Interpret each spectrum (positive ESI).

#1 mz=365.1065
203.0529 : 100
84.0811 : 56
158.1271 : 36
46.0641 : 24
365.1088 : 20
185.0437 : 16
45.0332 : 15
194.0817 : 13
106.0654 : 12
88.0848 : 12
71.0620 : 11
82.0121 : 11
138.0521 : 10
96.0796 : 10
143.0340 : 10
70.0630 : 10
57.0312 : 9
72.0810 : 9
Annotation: Mass differences fit C6H10O5 to 203.0529. By mass alone: 106.0654 C7H8N+, 84.0811 C5H10N+, 72.0810 C4H10N+, 45.0332 C2H5O+. Formula: undetermined. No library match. RT = 17.0 min

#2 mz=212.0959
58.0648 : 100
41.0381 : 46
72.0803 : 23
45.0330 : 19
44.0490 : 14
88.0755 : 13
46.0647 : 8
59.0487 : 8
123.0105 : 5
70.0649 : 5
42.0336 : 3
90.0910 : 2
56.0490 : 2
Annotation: [M]+ of C7H18NO4S, probably C[N+](C)(CCO)CCCS(=O)(=O)[O-]. Class: Organic sulfonic acids and derivatives. Estimated probability 0.81. RT = 17.2 min.
Structure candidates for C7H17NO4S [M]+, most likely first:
- C[N+](C)(CCO)CCCS(=O)(=O)[O-] 81%
- not listed 19%
Annotated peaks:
- 123.0105 C3H7O3S+ (loss of C4H11NO)
- 88.0755 C4H10NO+
- 72.0803 C4H10N+
- 70.0649 C4H8N+
- 59.0487 C3H7O+
- 58.0648 C3H8N+ dimethyliminium
- 46.0647 C2H8N+
- 45.0330 C2H5O+
- 44.0490 C2H6N+
- 41.0381 C3H5+

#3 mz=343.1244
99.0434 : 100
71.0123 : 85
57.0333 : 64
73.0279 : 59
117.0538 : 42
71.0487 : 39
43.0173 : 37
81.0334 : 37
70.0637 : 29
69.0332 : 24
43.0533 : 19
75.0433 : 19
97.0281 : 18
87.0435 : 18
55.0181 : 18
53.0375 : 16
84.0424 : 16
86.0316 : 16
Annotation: By mass alone: 117.0538 C5H9O3+, 97.0281 C5H5O2+, 87.0435 C4H7O2+, 81.0334 C5H5O+, 75.0433 C3H7O2+, 73.0279 C3H5O2+, 71.0123 C3H3O2+, 69.0332 C4H5O+, 57.0333 C3H5O+, 55.0181 C3H3O+, 43.0173 C2H3O+. Formula: undetermined. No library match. RT = 17.3 min

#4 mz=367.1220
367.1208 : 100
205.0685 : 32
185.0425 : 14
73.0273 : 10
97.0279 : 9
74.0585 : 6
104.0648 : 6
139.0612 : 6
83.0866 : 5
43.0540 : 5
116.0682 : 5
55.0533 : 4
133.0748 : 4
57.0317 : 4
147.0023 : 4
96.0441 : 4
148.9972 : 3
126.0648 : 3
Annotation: Tentatively maltitol, OCC(O)C(O)C(OC1OC(CO)C(O)C(O)C1O)C(O)CO or a related isomer (C12H24O11, [M+Na]+). This scan alone may not settle the call. Estimated probability 0.54. RT = 17.4 min.
Structure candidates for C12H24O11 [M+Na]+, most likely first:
- maltitol, OCC(O)C(O)C(OC1OC(CO)C(O)C(O)C1O)C(O)CO 54%
- beta-Galf-(1->3)-Man-OH, OCC(O)C(O)C(OC1OC(C(O)CO)C(O)C1O)C(O)CO 5%
- CC(O)C(O)C(OC1OC(CO)C(O)C(O)C1O)C(CO)OO 3%
- not listed 38%
Annotated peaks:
- 367.1208 precursor
- 205.0685 C6H14NaO6+
- 185.0425 C6H10NaO5+
- 97.0279 C5H5O2+
- 73.0273 C3H5O2+
- 55.0533 C4H7+
- 43.0540 C3H7+

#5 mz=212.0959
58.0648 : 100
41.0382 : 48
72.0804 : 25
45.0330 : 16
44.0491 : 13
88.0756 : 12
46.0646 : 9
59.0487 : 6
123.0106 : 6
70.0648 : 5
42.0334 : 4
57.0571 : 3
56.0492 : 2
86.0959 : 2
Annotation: [M]+ of C7H18NO4S, probably C[N+](C)(CCO)CCCS(=O)(=O)[O-]. Class: Organic sulfonic acids and derivatives. Estimated probability 0.81. RT = 18.2 min.
Structure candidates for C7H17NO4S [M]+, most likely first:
- C[N+](C)(CCO)CCCS(=O)(=O)[O-] 81%
- not listed 19%
Annotated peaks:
- 123.0106 C3H7O3S+ (loss of C4H11NO)
- 88.0756 C4H10NO+
- 72.0804 C4H10N+
- 70.0648 C4H8N+
- 59.0487 C3H7O+
- 58.0648 C3H8N+ dimethyliminium
- 46.0646 C2H8N+
- 45.0330 C2H5O+
- 44.0491 C2H6N+
- 41.0382 C3H5+

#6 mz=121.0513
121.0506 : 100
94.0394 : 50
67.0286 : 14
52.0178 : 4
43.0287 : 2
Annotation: [M+H]+ of C5H4N4, probably Purine, c1ncc2nc[nH]c2n1. Estimated probability 0.86. RT = 18.3 min.
Structure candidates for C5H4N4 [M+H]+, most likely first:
- Purine, c1ncc2nc[nH]c2n1 86%
- not listed 14%
Annotated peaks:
- 121.0506 precursor
- 94.0394 C4H4N3+ (loss of HCN)
- 67.0286 C3H3N2+ (loss of C2H2N2)
- 52.0178 C3H2N+ (loss of C2H3N3)

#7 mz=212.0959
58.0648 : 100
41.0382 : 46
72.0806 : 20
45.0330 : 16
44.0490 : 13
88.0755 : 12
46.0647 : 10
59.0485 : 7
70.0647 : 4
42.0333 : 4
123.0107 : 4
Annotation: [M]+ of C7H18NO4S, probably C[N+](C)(CCO)CCCS(=O)(=O)[O-]. Class: Organic sulfonic acids and derivatives. Estimated probability 0.81. RT = 18.8 min.
Structure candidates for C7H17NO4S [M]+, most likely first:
- C[N+](C)(CCO)CCCS(=O)(=O)[O-] 81%
- not listed 19%
Annotated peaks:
- 88.0755 C4H10NO+
- 72.0806 C4H10N+
- 59.0485 C3H7O+
- 58.0648 C3H8N+ dimethyliminium
- 46.0647 C2H8N+
- 45.0330 C2H5O+
- 44.0490 C2H6N+
- 41.0382 C3H5+

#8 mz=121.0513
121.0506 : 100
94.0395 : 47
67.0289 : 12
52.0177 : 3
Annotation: [M+H]+ of C5H4N4, probably Purine, c1ncc2nc[nH]c2n1. Estimated probability 0.86. RT = 18.9 min.
Structure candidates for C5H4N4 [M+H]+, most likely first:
- Purine, c1ncc2nc[nH]c2n1 86%
- not listed 14%
Annotated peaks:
- 121.0506 precursor
- 94.0395 C4H4N3+ (loss of HCN)
- 67.0289 C3H3N2+ (loss of C2H2N2)
- 52.0177 C3H2N+ (loss of C2H3N3)

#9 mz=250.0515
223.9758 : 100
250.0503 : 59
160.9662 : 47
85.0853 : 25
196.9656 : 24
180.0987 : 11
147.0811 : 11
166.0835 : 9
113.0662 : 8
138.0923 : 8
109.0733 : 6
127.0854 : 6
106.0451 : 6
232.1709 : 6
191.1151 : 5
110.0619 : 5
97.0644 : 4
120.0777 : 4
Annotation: Likely inorganic or metal-containing ion. This scan alone may not settle the call. Estimated probability 0.78. RT = 19.2 min

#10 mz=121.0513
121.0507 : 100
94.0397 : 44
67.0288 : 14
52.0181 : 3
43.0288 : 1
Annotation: [M+H]+ of C5H4N4, probably Purine, c1ncc2nc[nH]c2n1. Estimated probability 0.86. RT = 19.3 min.
Structure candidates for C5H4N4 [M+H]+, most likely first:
- Purine, c1ncc2nc[nH]c2n1 86%
- not listed 14%
Annotated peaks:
- 121.0507 precursor
- 94.0397 C4H4N3+ (loss of HCN)
- 67.0288 C3H3N2+ (loss of C2H2N2)
- 52.0181 C3H2N+ (loss of C2H3N3)

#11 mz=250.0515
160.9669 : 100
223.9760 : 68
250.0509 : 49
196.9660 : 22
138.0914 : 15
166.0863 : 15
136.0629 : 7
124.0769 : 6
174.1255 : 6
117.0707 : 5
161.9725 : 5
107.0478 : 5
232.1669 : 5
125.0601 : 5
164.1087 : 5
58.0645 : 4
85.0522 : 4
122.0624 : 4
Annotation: Likely inorganic or metal-containing ion. This scan alone may not settle the call. Estimated probability 0.78. RT = 19.7 min

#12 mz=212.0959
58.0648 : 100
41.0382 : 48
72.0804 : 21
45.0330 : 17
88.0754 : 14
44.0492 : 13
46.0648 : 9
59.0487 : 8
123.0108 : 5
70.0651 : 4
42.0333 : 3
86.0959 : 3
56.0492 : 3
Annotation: [M]+ of C7H18NO4S, probably C[N+](C)(CCO)CCCS(=O)(=O)[O-]. Estimated probability 0.81. RT = 19.8 min.
Structure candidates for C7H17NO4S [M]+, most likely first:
- C[N+](C)(CCO)CCCS(=O)(=O)[O-] 81%
- not listed 19%
Annotated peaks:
- 123.0108 C3H7O3S+ (loss of C4H11NO)
- 88.0754 C4H10NO+
- 72.0804 C4H10N+
- 59.0487 C3H7O+
- 58.0648 C3H8N+ dimethyliminium
- 46.0648 C2H8N+
- 45.0330 C2H5O+
- 44.0492 C2H6N+
- 41.0382 C3H5+

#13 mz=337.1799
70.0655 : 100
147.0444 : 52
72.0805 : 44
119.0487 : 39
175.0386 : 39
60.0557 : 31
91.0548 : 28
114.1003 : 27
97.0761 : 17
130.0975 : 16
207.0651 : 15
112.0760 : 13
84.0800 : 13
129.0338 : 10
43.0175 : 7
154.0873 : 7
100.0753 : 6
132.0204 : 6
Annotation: By mass alone: 112.0760 C6H10NO+, 100.0753 C5H10NO+, 97.0761 C5H9N2+, 84.0800 C5H10N+, 72.0805 C4H10N+, 70.0655 C4H8N+, 43.0175 C2H3O+. Formula: undetermined. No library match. RT = 20.2 min

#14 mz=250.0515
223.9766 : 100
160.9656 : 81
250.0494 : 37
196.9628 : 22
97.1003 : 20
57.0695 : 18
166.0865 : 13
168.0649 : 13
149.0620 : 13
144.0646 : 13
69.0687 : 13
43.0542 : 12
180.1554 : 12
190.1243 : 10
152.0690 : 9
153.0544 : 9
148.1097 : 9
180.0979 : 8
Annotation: Likely inorganic or metal-containing ion. This scan alone may not settle the call. Estimated probability 0.78. RT = 20.2 min

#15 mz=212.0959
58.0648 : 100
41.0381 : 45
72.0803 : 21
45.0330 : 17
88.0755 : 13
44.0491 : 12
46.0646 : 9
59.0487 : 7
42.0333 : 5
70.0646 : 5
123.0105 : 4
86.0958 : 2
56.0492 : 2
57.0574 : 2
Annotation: [M]+ of C7H18NO4S, probably C[N+](C)(CCO)CCCS(=O)(=O)[O-]. Class: Organic sulfonic acids and derivatives. Estimated probability 0.81. RT = 20.3 min.
Structure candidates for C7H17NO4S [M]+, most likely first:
- C[N+](C)(CCO)CCCS(=O)(=O)[O-] 81%
- not listed 19%
Annotated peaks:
- 123.0105 C3H7O3S+ (loss of C4H11NO)
- 88.0755 C4H10NO+
- 72.0803 C4H10N+
- 70.0646 C4H8N+
- 59.0487 C3H7O+
- 58.0648 C3H8N+ dimethyliminium
- 46.0646 C2H8N+
- 45.0330 C2H5O+
- 44.0491 C2H6N+
- 42.0333 C2H4N+
- 41.0381 C3H5+

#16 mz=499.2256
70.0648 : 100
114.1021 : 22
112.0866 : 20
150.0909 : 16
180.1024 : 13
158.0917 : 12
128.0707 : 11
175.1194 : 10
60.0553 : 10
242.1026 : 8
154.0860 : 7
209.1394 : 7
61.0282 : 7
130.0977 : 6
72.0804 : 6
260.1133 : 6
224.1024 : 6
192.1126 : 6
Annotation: Best ion formula, uncertain: C18H35N4O12+. Estimated probability 0.53. RT = 20.5 min.
Structure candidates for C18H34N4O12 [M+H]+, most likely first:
- NC(N)=NCCCC(NCC1(O)OCC(O)C(OC2OC(CO)C(O)C(O)C2O)C1O)C(=O)O 17%
- N2-Maltulosylarginine, N=C(N)NCCCC(NCC1(O)OCC(OC2OC(CO)C(O)C(O)C2O)C(O)C1O)C(=O)O 4%
- not listed 79%
Annotated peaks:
- 260.1133 C11H18NO6+
- 242.1026 C11H16NO5+
- 224.1024 C10H14N3O3+
- 209.1394 C10H17N4O+
- 192.1126 C10H14N3O+
- 180.1024 C10H14NO2+
- 175.1194 C6H15N4O2+
- 158.0917 C6H12N3O2+
- 154.0860 C8H12NO2+
- 150.0909 C9H12NO+
- 130.0977 C5H12N3O+
- 128.0707 C6H10NO2+
- 114.1021 C5H12N3+
- 112.0866 C5H10N3+
- 72.0804 C4H10N+
- 70.0648 C4H8N+
- 61.0282 C2H5O2+

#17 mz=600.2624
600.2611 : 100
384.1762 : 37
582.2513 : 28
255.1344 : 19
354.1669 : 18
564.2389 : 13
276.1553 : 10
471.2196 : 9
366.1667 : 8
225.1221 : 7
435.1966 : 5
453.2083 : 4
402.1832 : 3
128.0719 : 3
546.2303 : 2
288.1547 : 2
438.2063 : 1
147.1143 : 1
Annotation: Ion C23H42N3O15+, likely [M+H]+ of C23H41N3O15; structure open. Estimated probability 0.82. RT = 20.6 min.
Annotated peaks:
- 600.2611 precursor
- 582.2513 C23H40N3O14+ (loss of H2O)
- 564.2389 C23H38N3O13+ (loss of 2 H2O)
- 546.2303 C23H36N3O12+ (loss of 3 H2O)
- 471.2196 C21H33N3O9+•
- 453.2083 C18H33N2O11+
- 435.1966 C18H31N2O10+
- 384.1762 C19H28O8+•
- 354.1669 C18H26O7+•
- 288.1547 C12H22N3O5+
- 276.1553 C11H22N3O5+
- 255.1344 C12H19N2O4+
- 225.1221 C11H17N2O3+

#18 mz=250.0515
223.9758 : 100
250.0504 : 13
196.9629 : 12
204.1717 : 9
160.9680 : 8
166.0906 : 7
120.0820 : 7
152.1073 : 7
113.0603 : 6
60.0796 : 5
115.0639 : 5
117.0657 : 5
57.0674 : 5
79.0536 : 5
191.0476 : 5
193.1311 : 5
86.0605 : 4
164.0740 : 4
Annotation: Likely inorganic or metal-containing ion. This scan alone may not settle the call. Estimated probability 0.78. RT = 20.7 min

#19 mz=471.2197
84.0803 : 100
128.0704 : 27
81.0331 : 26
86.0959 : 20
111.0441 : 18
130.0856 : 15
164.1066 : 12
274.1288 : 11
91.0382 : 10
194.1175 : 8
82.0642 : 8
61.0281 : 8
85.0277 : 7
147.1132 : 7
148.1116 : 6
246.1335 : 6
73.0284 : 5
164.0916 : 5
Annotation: Best ion formula, uncertain: C18H35N2O12+. Estimated probability 0.69. RT = 20.8 min.
Structure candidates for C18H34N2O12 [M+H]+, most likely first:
- NC(CCCCNCC(=O)C(O)C(OC1OC(CO)C(O)C(O)C1O)C(O)CO)C(=O)O 18%
- NC(CCCCNCC1(O)OCC(O)C(OC2OC(CO)C(O)C(O)C2O)C1O)C(=O)O 5%
- O=C(O)C(CCCCNCC(=O)C(O)C(O)C(O)CO)NCC(=O)C(O)C(O)C(O)CO 3%
- not listed 74%
Annotated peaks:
- 274.1288 C12H20NO6+
- 246.1335 C11H20NO5+
- 194.1175 C11H16NO2+
- 164.1066 C10H14NO+
- 164.0916 C6H14NO4+
- 148.1116 C10H14N+
- 147.1132 C6H15N2O2+
- 130.0856 C6H12NO2+
- 128.0704 C6H10NO2+
- 111.0441 C6H7O2+
- 91.0382 C3H7O3+
- 86.0959 C5H12N+
- 85.0277 C4H5O2+
- 84.0803 C5H10N+
- 82.0642 C5H8N+
- 81.0331 C5H5O+
- 73.0284 C3H5O2+
- 61.0281 C2H5O2+

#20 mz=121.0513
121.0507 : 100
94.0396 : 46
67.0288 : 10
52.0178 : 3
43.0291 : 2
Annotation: [M+H]+ of C5H4N4, probably Purine, c1ncc2nc[nH]c2n1. Estimated probability 0.86. RT = 20.9 min.
Structure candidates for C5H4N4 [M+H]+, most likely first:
- Purine, c1ncc2nc[nH]c2n1 86%
- not listed 14%
Annotated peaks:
- 121.0507 precursor
- 94.0396 C4H4N3+ (loss of HCN)
- 67.0288 C3H3N2+ (loss of C2H2N2)
- 52.0178 C3H2N+ (loss of C2H3N3)

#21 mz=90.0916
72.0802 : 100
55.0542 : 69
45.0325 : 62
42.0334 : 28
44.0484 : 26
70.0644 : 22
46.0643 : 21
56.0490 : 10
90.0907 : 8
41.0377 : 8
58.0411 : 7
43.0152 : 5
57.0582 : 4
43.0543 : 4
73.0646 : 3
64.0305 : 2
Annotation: [M+H]+ of C4H11NO; best candidate, uncertain: Dimethylethanolamine, CN(C)CCO. Estimated probability 0.57. RT = 21.2 min.
Structure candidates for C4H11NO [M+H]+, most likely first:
- Dimethylethanolamine, CN(C)CCO 57%
- 3-aminobutan-2-ol, CC(N)C(C)O 15%
- not listed 28%
Annotated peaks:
- 90.0907 precursor
- 72.0802 C4H10N+ (loss of H2O)
- 56.0490 C3H6N+ (loss of CH6O)
- 55.0542 C4H7+ (loss of H2O + NH3)
- 46.0643 C2H8N+ (loss of C2H4O)
- 45.0325 C2H5O+ (loss of C2H7N)
- 42.0334 C2H4N+ (loss of C2H8O)
- 41.0377 C3H5+ (loss of CH7NO)

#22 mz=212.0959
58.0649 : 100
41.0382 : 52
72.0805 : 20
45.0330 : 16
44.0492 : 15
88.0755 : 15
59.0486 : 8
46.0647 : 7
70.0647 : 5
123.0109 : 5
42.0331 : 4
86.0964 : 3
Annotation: [M]+ of C7H18NO4S, probably C[N+](C)(CCO)CCCS(=O)(=O)[O-]. Class: Organic sulfonic acids and derivatives. Estimated probability 0.81. RT = 21.4 min.
Structure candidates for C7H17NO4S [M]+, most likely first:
- C[N+](C)(CCO)CCCS(=O)(=O)[O-] 81%
- not listed 19%
Annotated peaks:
- 123.0109 C3H7O3S+ (loss of C4H11NO)
- 88.0755 C4H10NO+
- 72.0805 C4H10N+
- 70.0647 C4H8N+
- 59.0486 C3H7O+
- 58.0649 C3H8N+ dimethyliminium
- 46.0647 C2H8N+
- 45.0330 C2H5O+
- 44.0492 C2H6N+
- 42.0331 C2H4N+
- 41.0382 C3H5+

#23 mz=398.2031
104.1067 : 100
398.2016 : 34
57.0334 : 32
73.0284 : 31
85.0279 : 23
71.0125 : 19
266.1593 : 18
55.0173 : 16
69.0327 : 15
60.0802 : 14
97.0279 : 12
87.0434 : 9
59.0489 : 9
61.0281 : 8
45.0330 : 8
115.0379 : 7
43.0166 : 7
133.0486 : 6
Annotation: Mass differences fit C5H8O4 to 266.1593. Ranked ion formulas (unconfirmed): C16H32NO10+ (90% of fragment height). Under C16H32NO10+: fragment formulas: 266.1593 C11H24NO6+, 133.0486 C5H9O4+, 115.0379 C5H7O3+, 97.0279 C5H5O2+, 87.0434 C4H7O2+, 85.0279 C4H5O2+, 73.0284 C3H5O2+, 71.0125 C3H3O2+, 69.0327 C4H5O+, 61.0281 C2H5O2+, 59.0489 C3H7O+, 57.0334 C3H5O+, 55.0173 C3H3O+, 45.0330 C2H5O+. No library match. RT = 21.6 min

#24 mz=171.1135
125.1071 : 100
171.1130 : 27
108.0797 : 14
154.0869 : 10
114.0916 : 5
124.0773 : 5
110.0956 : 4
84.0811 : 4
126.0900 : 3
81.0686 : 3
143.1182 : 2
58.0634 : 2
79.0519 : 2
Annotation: Ion formula C8H15N2O2+; adduct and structure open. Class: Carboxylic acids and derivatives. This scan alone may not settle the call. Estimated probability 0.98. RT = 21.6 min.
Structure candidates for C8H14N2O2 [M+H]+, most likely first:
- O=C(O)C1CC2CCCNC2N1 11%
- O=C(O)C1CN2CCCC2CN1 3%
- not listed 86%
Annotated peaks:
- 171.1130 precursor
- 125.1071 C7H13N2+ (loss of CH2O2)
- 114.0916 C6H12NO+ (loss of C2H3NO)
- 110.0956 C7H12N+ (loss of CH3NO2)
- 108.0797 C7H10N+ (loss of CH5NO2)

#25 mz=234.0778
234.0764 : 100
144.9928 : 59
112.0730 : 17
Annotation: Ion C7H17NNaO4S+, likely [M+Na]+ of C7H17NO4S; structure open. Class: Organic sulfonic acids and derivatives. Estimated probability 0.87. RT = 21.7 min.
Structure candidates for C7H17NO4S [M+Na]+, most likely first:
- C[N+](C)(CCO)CCCS(=O)(=O)[O-] 50%
- not listed 50%
Annotated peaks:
- 234.0764 precursor
- 144.9928 C3H6NaO3S+ (loss of C4H11NO)
- 112.0730 C4H11NNaO+

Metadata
Sample origin: Mus musculus
Instrument: Agilent 6545 series quadrupole
Preparation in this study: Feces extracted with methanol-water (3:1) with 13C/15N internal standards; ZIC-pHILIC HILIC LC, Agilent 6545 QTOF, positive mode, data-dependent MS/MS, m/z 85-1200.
Strain: C57BL/6
Time: day 7
Mouse group: C
Material: feces
Data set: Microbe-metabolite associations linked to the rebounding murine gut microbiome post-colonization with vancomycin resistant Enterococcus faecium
